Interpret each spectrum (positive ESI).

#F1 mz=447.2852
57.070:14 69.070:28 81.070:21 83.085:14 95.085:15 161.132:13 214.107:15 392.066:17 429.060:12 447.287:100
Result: Tentative composition C28H40NaO3+. This ion alone may not settle the call. Confidence 0.88. RT 8.0 min.

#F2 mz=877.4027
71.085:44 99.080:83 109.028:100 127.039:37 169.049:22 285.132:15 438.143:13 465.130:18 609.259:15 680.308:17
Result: Small ions: 169.049 C8H9O4+, 127.039 C6H7O3+, 109.028 C6H5O2+, 99.080 C6H11O+, 71.085 C5H11+. RT 8.4 min.

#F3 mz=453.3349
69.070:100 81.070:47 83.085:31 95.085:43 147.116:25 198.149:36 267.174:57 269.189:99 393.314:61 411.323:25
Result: Losses from the precursor: C2H4O2 to 393.314. Fragment formulas: 393.314 C28H41O+, 269.189 C19H25O+, 267.174 C19H23O+, 95.085 C7H11+, 81.070 C6H9+, 69.070 C5H9+. Likely formula C30H44O3 ([M+H]+, ion C30H45O3+). Class: Steroids and steroid derivatives. Confidence 0.82. RT 8.9 min.

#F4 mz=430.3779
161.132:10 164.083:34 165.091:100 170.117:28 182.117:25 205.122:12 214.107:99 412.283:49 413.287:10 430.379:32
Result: Small ions: 170.117 C9H16NO2+, 161.132 C12H17+. RT 10.6 min.

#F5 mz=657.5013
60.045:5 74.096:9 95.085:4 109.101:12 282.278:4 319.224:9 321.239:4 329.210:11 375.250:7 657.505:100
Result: Peaks explained: 375.250 C21H36NaO4+, 329.210 C21H29O3+, 319.224 C18H32NaO3+, 109.101 C8H13+. Tentative composition C39H70NaO6+. RT 10.6 min.

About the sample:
Sample origin: Alternaria
Mass spectrometer: Q Exactive
Sample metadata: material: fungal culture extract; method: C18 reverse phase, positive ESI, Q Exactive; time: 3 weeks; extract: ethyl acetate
Data set: Chemical and Genetic Fungal Diversity
Repository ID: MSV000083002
